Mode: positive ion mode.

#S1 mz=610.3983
{"msms": {"594.3848": 5.1, "593.3902": 41.9, "592.3868": [100.0, "C33H54NO8+ loss of H2O"], "207.0643": [4.4, "C11H11O4+"]}}
What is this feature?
Best ion formula, uncertain: C33H56NO9+. This scan alone may not settle the call. Elutes at 3.2 min.

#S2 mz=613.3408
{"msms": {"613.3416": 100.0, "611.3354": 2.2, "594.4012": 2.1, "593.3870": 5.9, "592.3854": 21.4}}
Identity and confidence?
Best ion formula, uncertain: C26H54NaO14+. Another ion of the same compound would help confirm this. Elutes at 3.4 min.

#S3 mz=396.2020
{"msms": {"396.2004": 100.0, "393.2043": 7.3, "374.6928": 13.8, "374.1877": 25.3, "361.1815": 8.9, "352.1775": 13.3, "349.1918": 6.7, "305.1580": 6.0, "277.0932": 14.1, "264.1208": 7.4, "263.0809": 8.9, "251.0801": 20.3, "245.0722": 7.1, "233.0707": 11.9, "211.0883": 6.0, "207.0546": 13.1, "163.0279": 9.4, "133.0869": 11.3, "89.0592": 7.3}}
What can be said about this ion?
Low-mass fragments fit 133.0869 C6H13O3+, 89.0592 C4H9O2+. Often a marker: 133.0869 (polyethylene glycol unit), 89.0592 (polyethylene glycol unit); isomers are possible. Elutes at 3.5 min.

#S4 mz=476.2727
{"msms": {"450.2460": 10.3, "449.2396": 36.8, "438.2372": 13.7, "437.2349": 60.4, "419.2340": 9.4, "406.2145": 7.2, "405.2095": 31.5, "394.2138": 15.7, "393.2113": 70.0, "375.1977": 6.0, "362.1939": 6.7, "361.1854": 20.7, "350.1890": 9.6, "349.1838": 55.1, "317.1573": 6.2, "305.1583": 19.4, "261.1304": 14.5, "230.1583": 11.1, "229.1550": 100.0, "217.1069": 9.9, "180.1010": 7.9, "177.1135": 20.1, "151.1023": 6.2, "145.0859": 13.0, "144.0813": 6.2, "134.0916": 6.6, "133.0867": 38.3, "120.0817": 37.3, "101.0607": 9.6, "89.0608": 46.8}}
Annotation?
Low-mass fragments fit 144.0813 C10H10N+, 133.0867 C6H13O3+, 120.0817 C8H10N+, 101.0607 C5H9O2+. Often a marker: 133.0867 (polyethylene glycol unit), 120.0817 (phenylalanine immonium); isomers are possible. Elutes at 3.7 min.

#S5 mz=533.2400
{"msms": {"455.2059": [13.4, "C26H31O7+ loss of C2H6O3"], "413.1989": 15.0, "411.2175": [16.4, "C25H31O5+"], "395.1831": 15.4, "393.2086": [12.8, "C25H29O4+"], "391.1913": [14.6, "C25H27O4+"], "373.1820": [15.7, "C25H25O3+"], "369.2085": [30.7, "C23H29O4+"], "367.1981": [14.1, "C16H31O9+"], "351.1951": [11.7, "C23H27O3+"], "341.2136": 14.8, "339.2021": 13.9, "321.1871": [11.7, "C22H25O2+"], "249.1219": 12.7, "245.1182": [13.3, "C15H17O3+"], "243.1026": [35.9, "C15H15O3+"], "237.1273": [12.5, "C17H17O+"], "227.1072": [19.0, "C15H15O2+"], "225.0919": [19.0, "C15H13O2+"], "215.1073": [26.4, "C14H15O2+"], "213.1281": [16.9, "C15H17O+"], "211.1123": [12.3, "C15H15O+"], "211.0730": 14.6, "205.0480": 14.4, "197.0955": [16.3, "C14H13O+"], "187.1127": [12.4, "C13H15O+"], "187.0732": 13.4, "175.0760": [20.4, "C11H11O2+"], "171.0799": [12.7, "C12H11O+"], "161.0594": [100.0, "C10H9O2+"], "157.1007": [17.0, "C12H13+"], "147.0810": [19.5, "C10H11O+"], "135.0799": [14.1, "C9H11O+"], "121.0642": [11.7, "C8H9O+"], "95.0489": [12.5, "C6H7O+"], "95.0137": [19.0, "C5H3O2+"]}}
Annotation?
[M+H]+ of C28H36O10; a weak lead is Nomilinic acid, CC(=O)OC(CC(=O)O)C1(C)C(C(C)(C)O)CC(=O)C2(C)C1CCC1(C)C(c3ccoc3)OC(=O)C3OC312 or something close to it. Elutes at 4.1 min.
Ranked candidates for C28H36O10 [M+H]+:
- 0.29 Nomilinic acid, CC(=O)OC(CC(=O)O)C1(C)C(C(C)(C)O)CC(=O)C2(C)C1CCC1(C)C(c3ccoc3)OC(=O)C3OC312
- 0.06 CC(=O)OC(C)(C)C1C(=O)CC2(C)C(CCC3(C)C(c4ccoc4)OC(=O)C4OC432)C1(C)C(O)CC(=O)O
- 0.05 CC(=O)OC1CC2C(C)(C)OC(=O)CC(O)C2(C)C2C(O)CC3(C)C(c4ccoc4)OC(=O)C4OC43C12C
- 0.60 something else

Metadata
Organism: Homo sapiens
Instrument: impact
Run details: treatment: surgery (ileocolonic resection or colectomy); clinical group: Crohn's disease; material: feces
Dataset: SEED Grants - IBD Fecal
